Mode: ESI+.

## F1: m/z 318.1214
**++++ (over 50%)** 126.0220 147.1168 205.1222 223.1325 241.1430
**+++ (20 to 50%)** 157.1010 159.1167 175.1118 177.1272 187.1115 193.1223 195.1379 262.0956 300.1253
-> By mass alone: 159.1167 C12H15+, 157.1010 C12H13+, 147.1168 C11H15+. No formula scored well. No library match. Elutes at 3.8 min.

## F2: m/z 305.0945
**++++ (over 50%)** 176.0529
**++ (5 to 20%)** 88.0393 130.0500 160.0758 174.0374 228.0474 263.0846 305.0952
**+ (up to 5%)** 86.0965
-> Ion C15H17N2O3S+, likely [M+H]+ of C15H16N2O3S; structure open. This scan alone may not settle the call. (p = 0.71). Elutes at 3.2 min.
Fragment ions: 88.0393 C3H6NO2+; 130.0500 C5H8NO3+ (C10H9NS lost); 160.0758 C10H10NO+ (C5H7NO2S lost); 174.0374 C10H8NS+ (C5H9NO3 lost); 176.0529 C10H10NS+ (C5H7NO3 lost); 228.0474 C13H10NOS+ (C2H7NO2 lost); 263.0846 C13H15N2O2S+ (C2H2O lost); 305.0952 C15H17N2O3S+ (precursor)

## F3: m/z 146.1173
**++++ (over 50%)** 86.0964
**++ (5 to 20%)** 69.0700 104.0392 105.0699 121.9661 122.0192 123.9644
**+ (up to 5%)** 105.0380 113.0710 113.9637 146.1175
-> Ion formula probably C7H16NO2+. (p = 0.82). Elutes at 2.6 min.
Fragment ions: 69.0700 C5H9+ (C2H7NO2 lost); 86.0964 C5H12N+ (C2H4O2 lost); 146.1175 C7H16NO2+ (precursor)

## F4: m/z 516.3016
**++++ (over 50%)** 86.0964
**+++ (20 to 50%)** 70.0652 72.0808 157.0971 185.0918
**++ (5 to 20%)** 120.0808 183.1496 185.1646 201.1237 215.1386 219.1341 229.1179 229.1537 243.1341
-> Ion formula probably C23H42N5O8+. (p = 0.54). Elutes at 3.1 min.
Fragment ions: 70.0652 C4H8N+; 72.0808 C4H10N+; 86.0964 C5H12N+; 120.0808 C8H10N+; 157.0971 C7H13N2O2+; 183.1496 C10H19N2O+; 185.0918 C8H13N2O3+; 185.1646 C10H21N2O+; 201.1237 C9H17N2O3+; 215.1386 C10H19N2O3+; 219.1341 C9H19N2O4+; 229.1179 C10H17N2O4+; 229.1537 C11H21N2O3+; 243.1341 C11H19N2O4+

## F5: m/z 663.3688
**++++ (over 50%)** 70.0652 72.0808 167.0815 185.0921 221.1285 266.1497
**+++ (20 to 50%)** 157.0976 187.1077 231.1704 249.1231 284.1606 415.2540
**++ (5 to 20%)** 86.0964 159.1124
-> Ion formula probably C32H51N6O9+. (p = 0.68). Elutes at 3.8 min.
Fragment ions: 70.0652 C4H8N+; 72.0808 C4H10N+; 86.0964 C5H12N+; 157.0976 C7H13N2O2+; 159.1124 C7H15N2O2+; 167.0815 C8H11N2O2+; 185.0921 C8H13N2O3+; 187.1077 C8H15N2O3+; 221.1285 C12H17N2O2+; 231.1704 C11H23N2O3+; 249.1231 C13H17N2O3+; 266.1497 C13H20N3O3+; 284.1606 C13H22N3O4+; 415.2540 C19H35N4O6+

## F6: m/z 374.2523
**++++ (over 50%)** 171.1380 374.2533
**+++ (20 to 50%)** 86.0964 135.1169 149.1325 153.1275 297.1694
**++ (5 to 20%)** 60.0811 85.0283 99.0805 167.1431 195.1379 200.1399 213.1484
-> Ion C19H36NO6+, likely [M+H]+ of C19H35NO6; structure open. (p = 0.89). Elutes at 3.7 min.
Fragment ions: 60.0811 C3H10N+; 85.0283 C4H5O2+; 86.0964 C5H12N+; 99.0805 C6H11O+; 135.1169 C10H15+; 149.1325 C11H17+; 153.1275 C10H17O+; 167.1431 C11H19O+; 171.1380 C10H19O2+; 195.1379 C12H19O2+ (C7H17NO4 lost); 213.1484 C12H21O3+ (C7H15NO3 lost); 297.1694 C16H25O5+ (C3H11NO lost); 374.2533 C19H36NO6+ (precursor)

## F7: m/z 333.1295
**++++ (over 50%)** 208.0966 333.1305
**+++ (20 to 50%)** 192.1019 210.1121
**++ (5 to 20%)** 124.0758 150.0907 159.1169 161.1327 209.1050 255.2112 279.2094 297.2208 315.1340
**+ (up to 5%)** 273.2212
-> By mass alone: 161.1327 C12H17+, 159.1169 C12H15+, 124.0758 C7H10NO+. No formula scored well. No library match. Elutes at 3.8 min.

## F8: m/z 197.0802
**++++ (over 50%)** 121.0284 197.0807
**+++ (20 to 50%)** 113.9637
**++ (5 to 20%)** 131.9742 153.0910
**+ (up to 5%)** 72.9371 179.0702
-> Ion formula probably C10H13O4+. (p = 0.57). Elutes at 3.8 min.
Fragment ions: 121.0284 C7H5O2+ (C3H8O2 lost); 153.0910 C9H13O2+ (CO2 lost); 179.0702 C10H11O3+ (H2O lost); 197.0807 C10H13O4+ (precursor)

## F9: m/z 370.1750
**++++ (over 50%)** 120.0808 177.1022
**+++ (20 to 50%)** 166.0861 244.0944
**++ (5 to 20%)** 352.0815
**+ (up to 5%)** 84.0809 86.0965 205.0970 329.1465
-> Tentatively Gly-Phe-Phe, NCC(=O)NC(Cc1ccccc1)C(=O)NC(Cc1ccccc1)C(=O)O or a related isomer (C20H23N3O4, [M+H]+). (p = 0.62). Elutes at 3.6 min.
Ranked candidates for C20H23N3O4 [M+H]+: 62% Gly-Phe-Phe, NCC(=O)NC(Cc1ccccc1)C(=O)NC(Cc1ccccc1)C(=O)O; 5% Phe-Gly-Phe, NC(Cc1ccccc1)C(=O)NCC(=O)NC(Cc1ccccc1)C(=O)O; 33% other
Fragment ions: 84.0809 C5H10N+; 120.0808 C8H10N+; 166.0861 C9H12NO2+; 177.1022 C10H13N2O+ (C10H11NO3 lost)

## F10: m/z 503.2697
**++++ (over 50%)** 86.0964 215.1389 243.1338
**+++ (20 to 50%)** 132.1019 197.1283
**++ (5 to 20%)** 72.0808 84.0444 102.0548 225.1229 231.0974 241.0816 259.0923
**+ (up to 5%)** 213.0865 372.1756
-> Tentatively CC(C)CC(N)C(=O)NC(CCC(=O)O)C(=O)NC(CCC(=O)O)C(=O)NC(CC(C)C)C(=O)O or a related isomer (C22H38N4O9, [M+H]+). (p = 0.52). Elutes at 3.1 min.
Ranked candidates for C22H38N4O9 [M+H]+: 34% CC(C)CC(N)C(=O)NC(CCC(=O)O)C(=O)NC(CCC(=O)O)C(=O)NC(CC(C)C)C(=O)O; 66% other
Fragment ions: 72.0808 C4H10N+; 84.0444 C4H6NO+; 86.0964 C5H12N+; 102.0548 C4H8NO2+; 132.1019 C6H14NO2+; 197.1283 C10H17N2O2+; 215.1389 C10H19N2O3+; 225.1229 C11H17N2O3+; 231.0974 C9H15N2O5+; 241.0816 C10H13N2O5+; 243.1338 C11H19N2O4+; 259.0923 C10H15N2O6+

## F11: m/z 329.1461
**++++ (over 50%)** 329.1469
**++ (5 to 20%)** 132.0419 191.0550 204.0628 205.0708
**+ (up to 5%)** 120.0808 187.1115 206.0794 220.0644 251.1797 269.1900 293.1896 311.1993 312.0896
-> Ion formula probably C16H22N2NaO4+. (p = 0.84). Elutes at 3.6 min.
Fragment ions: 120.0808 C8H10N+; 132.0419 C6H7NNaO+ (C10H15NO3 lost); 187.1115 C13H15O+ (C3H7N2NaO3 lost); 191.0550 C8H10NNaO3+•; 204.0628 C9H11NNaO3+ (C7H11NO lost); 205.0708 C9H12NNaO3+•; 206.0794 C9H13NNaO3+ (C7H9NO lost); 329.1469 C16H22N2NaO4+ (precursor)

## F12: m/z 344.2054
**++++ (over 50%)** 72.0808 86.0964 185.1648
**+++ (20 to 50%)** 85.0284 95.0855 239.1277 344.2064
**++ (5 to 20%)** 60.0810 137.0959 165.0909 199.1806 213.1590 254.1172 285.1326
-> Tentatively the lipid CAR 10:2;O2 (C17H29NO6, [M+H]+). (p = 0.63). Elutes at 3.4 min.
Fragment ions: 60.0810 C3H10N+; 72.0808 C4H10N+; 85.0284 C4H5O2+; 86.0964 C5H12N+; 95.0855 C7H11+; 137.0959 C9H13O+; 165.0909 C10H13O2+ (C7H17NO4 lost); 239.1277 C13H19O4+ (C4H11NO2 lost); 285.1326 C14H21O6+ (C3H9N lost); 344.2064 C17H30NO6+ (precursor)

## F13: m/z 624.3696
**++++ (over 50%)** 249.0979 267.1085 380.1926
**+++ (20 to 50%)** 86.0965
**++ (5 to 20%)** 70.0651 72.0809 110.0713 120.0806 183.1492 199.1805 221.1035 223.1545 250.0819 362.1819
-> Ion C29H50N7O8+, likely [M+H]+ of C29H49N7O8; structure open. (p = 0.88). Elutes at 3.3 min.
Fragment ions: 70.0651 C4H8N+; 72.0809 C4H10N+; 86.0965 C5H12N+; 110.0713 C5H8N3+; 120.0806 C8H10N+; 183.1492 C10H19N2O+; 199.1805 C11H23N2O+; 221.1035 C10H13N4O2+; 249.0979 C11H13N4O3+; 250.0819 C11H12N3O4+; 267.1085 C11H15N4O4+; 380.1926 C17H26N5O5+

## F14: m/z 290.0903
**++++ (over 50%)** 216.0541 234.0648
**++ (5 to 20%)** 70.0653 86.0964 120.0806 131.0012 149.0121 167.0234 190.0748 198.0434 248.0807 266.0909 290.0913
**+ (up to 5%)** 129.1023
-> Reads as metal adduct ion. (p = 0.53). Elutes at 2.8 min.

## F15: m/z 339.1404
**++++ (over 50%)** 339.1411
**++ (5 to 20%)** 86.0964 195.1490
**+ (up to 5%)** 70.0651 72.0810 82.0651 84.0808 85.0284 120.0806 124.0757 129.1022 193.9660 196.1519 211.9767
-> Tentative formulas, best first: C13H19N6O5+, score 0.61. Top candidate: [M+H]+ of C13H18N6O5. If C13H19N6O5+: fragments: 195.1490 C11H19N2O+, 129.1022 C6H13N2O+, 124.0757 C7H10NO+, 120.0806 C8H10N+, 86.0964 C5H12N+, 85.0284 C4H5O2+, 84.0808 C5H10N+, 82.0651 C5H8N+, 72.0810 C4H10N+, 70.0651 C4H8N+. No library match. Elutes at 3.0 min.

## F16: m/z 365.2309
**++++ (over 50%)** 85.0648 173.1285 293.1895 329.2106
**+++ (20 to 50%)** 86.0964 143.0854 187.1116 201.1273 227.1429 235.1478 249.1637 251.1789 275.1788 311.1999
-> Neutral losses: 2 H2O to 329.2106, 3 H2O to 311.1999. By mass alone: 173.1285 C8H17N2O2+, 143.0854 C11H11+, 86.0964 C5H12N+, 85.0648 C5H9O+. No formula scored well. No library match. Elutes at 3.4 min.

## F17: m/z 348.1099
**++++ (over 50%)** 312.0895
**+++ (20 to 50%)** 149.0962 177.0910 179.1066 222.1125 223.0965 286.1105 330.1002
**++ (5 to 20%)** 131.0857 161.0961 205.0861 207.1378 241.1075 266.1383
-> Ion C14H22NO7S+, likely [M+H]+ of C14H21NO7S; structure open. (p = 0.72). Elutes at 3.6 min.
Fragment ions: 131.0857 C10H11+; 149.0962 C10H13O+ (C4H9NO6S lost); 161.0961 C11H13O+ (C3H9NO6S lost); 177.0910 C11H13O2+ (C3H9NO5S lost); 179.1066 C11H15O2+ (C3H7NO5S lost); 205.0861 C12H13O3+ (C2H9NO4S lost); 207.1378 C13H19O2+ (CH3NO5S lost); 222.1125 C12H16NO3+ (C2H6O4S lost); 223.0965 C12H15O4+ (C2H7NO3S lost); 241.1075 C12H17O5+ (C2H5NO2S lost); 266.1383 C14H20NO4+ (H2O3S lost); 286.1105 C13H20NO4S+ (CH2O3 lost); 312.0895 C14H18NO5S+ (2 H2O lost); 330.1002 C14H20NO6S+ (H2O lost)

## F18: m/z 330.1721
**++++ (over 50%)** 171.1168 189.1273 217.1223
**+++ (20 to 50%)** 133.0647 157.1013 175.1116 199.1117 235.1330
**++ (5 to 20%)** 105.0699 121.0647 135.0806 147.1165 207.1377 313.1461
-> Ion C16H28NO4S+, likely [M+NH4]+ of C16H24O4S; structure open. (p = 0.71). Elutes at 3.9 min.
Fragment ions: 105.0699 C8H9+; 121.0647 C8H9O+; 133.0647 C9H9O+ (C7H19NO3S lost); 135.0806 C9H11O+ (C7H17NO3S lost); 147.1165 C11H15+ (C5H13NO4S lost); 157.1013 C12H13+ (C4H15NO4S lost); 171.1168 C13H15+ (C3H13NO4S lost); 175.1116 C12H15O+ (C4H13NO3S lost); 189.1273 C13H17O+ (C3H11NO3S lost); 199.1117 C14H15O+ (C2H13NO3S lost); 207.1377 C13H19O2+ (C3H9NO2S lost); 217.1223 C14H17O2+ (C2H11NO2S lost); 235.1330 C14H19O3+ (C2H9NOS lost); 313.1461 C16H25O4S+ (NH3 lost)

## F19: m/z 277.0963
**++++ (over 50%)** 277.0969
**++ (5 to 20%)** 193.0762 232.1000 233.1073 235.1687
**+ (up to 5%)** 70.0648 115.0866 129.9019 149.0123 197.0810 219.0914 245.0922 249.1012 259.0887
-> Ion C17H13N2O2+, likely [M+H]+ of C17H12N2O2; structure open. (p = 0.84). Elutes at 3.8 min.
Fragment ions: 193.0762 C13H9N2+ (C4H4O2 lost); 219.0914 C15H11N2+ (C2H2O2 lost); 232.1000 C16H12N2+•; 233.1073 C16H13N2+ (CO2 lost); 249.1012 C16H13N2O+ (CO lost); 277.0969 C17H13N2O2+ (precursor)

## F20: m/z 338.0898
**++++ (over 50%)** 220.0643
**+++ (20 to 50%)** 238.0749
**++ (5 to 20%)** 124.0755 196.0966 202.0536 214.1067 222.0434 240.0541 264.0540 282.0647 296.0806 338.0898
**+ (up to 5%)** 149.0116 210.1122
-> Neutral losses: C2H2O to 296.0806. By mass alone: 124.0755 C7H10NO+. Tentative formulas, best first: C12H20NO8S+, score 0.15. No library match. Elutes at 3.6 min.

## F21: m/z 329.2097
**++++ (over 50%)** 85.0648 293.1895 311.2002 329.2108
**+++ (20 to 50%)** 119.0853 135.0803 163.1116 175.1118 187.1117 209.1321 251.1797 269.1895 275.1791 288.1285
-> Neutral losses: H2O to 311.2002, 2 H2O to 293.1895, 3 H2O to 275.1791, C2H4O2 to 269.1895. By mass alone: 163.1116 C11H15O+, 135.0803 C9H11O+, 119.0853 C9H11+, 85.0648 C5H9O+. No formula scored well. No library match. Elutes at 3.4 min.

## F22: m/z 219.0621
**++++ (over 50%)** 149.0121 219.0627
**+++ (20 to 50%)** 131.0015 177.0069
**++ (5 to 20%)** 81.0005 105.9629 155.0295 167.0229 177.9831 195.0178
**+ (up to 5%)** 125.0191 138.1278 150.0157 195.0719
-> Ion formula probably C10H12NaO4+. Another ion of the same compound would help confirm this. Some main peaks are unassigned, so the spectrum may be mixed. Elutes at 3.8 min.

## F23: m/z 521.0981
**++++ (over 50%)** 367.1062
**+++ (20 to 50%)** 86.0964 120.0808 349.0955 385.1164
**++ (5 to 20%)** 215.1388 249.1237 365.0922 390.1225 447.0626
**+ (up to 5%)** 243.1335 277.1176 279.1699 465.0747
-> By mass alone: 120.0808 C8H10N+, 86.0964 C5H12N+. Tentative formulas, best first: C18H25N4O10S2+, score 0.10. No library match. Elutes at 3.8 min.

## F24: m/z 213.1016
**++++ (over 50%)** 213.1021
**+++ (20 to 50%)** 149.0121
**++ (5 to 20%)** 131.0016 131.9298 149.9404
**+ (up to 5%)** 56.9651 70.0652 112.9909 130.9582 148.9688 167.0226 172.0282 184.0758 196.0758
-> Ion formula probably C13H13N2O+. Another ion of the same compound would help confirm this. Elutes at 2.9 min.

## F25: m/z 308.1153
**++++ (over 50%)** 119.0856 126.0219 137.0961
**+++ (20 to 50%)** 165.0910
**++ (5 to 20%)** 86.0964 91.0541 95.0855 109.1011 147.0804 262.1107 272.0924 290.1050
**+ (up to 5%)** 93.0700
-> Tentatively the lipid FA 10:2;O2 amide of taurine (C12H21NO6S, [M+H]+). (p = 0.51). Elutes at 3.2 min.
Fragment ions: 86.0964 C5H12N+; 91.0541 C7H7+; 95.0855 C7H11+; 109.1011 C8H13+ (C4H9NO6S lost); 119.0856 C9H11+ (C3H11NO6S lost); 126.0219 C2H8NO3S+ (C10H14O3 lost); 137.0961 C9H13O+ (C3H9NO5S lost); 147.0804 C10H11O+ (C2H11NO5S lost); 165.0910 C10H13O2+ (C2H9NO4S lost); 262.1107 C11H20NO4S+ (CH2O2 lost); 290.1050 C12H20NO5S+ (H2O lost)

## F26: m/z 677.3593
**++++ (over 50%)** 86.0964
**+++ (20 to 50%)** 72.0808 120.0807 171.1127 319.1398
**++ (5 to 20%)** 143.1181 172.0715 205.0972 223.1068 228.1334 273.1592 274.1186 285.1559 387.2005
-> By mass alone: 172.0715 C6H10N3O3+, 171.1127 C8H15N2O2+, 143.1181 C7H15N2O+, 120.0807 C8H10N+, 86.0964 C5H12N+, 72.0808 C4H10N+. No formula scored well. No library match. Elutes at 3.3 min.

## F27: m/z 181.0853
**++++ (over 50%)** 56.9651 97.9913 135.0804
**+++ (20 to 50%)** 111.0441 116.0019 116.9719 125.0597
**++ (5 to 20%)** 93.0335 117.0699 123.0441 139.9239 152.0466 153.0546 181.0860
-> Ion C10H13O3+, likely [M+H]+ of C10H12O3; structure open. (p = 0.84). Elutes at 3.7 min.
Fragment ions: 93.0335 C6H5O+ (C4H8O2 lost); 111.0441 C6H7O2+ (C4H6O lost); 117.0699 C9H9+ (CH2O2 + H2O lost); 123.0441 C7H7O2+ (C3H6O lost); 125.0597 C7H9O2+ (C3H4O lost); 135.0804 C9H11O+ (CH2O2 lost); 152.0466 C8H8O3+•; 153.0546 C8H9O3+ (C2H4 lost); 181.0860 C10H13O3+ (precursor)

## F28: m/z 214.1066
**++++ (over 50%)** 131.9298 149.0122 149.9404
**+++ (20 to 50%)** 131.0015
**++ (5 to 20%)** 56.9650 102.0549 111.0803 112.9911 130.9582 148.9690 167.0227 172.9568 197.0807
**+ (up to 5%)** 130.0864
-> Ion formula probably C10H16NO4+. Some main peaks are unassigned, so the spectrum may be mixed. Elutes at 3.8 min.

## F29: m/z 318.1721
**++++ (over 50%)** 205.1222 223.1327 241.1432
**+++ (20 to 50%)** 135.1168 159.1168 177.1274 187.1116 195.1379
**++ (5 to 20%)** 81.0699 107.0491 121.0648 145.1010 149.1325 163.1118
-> Tentative formulas, best first: C15H28NO4S+, score 0.75. If C15H28NO4S+: main product ions: 241.1432 C13H21O4+, 223.1327 C13H19O3+, 205.1222 C13H17O2+, 195.1379 C12H19O2+, 187.1116 C13H15O+, 177.1274 C12H17O+, 163.1118 C11H15O+, 159.1168 C12H15+, 149.1325 C11H17+, 145.1010 C11H13+, 135.1168 C10H15+, 121.0648 C8H9O+, 107.0491 C7H7O+, 81.0699 C6H9+. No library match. Elutes at 3.8 min.

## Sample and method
Organism or sample type: Canis lupus
Acquired on: Q Exactive
Sample: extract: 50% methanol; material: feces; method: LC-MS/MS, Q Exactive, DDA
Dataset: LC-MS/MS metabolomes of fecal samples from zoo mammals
Tags: Feces
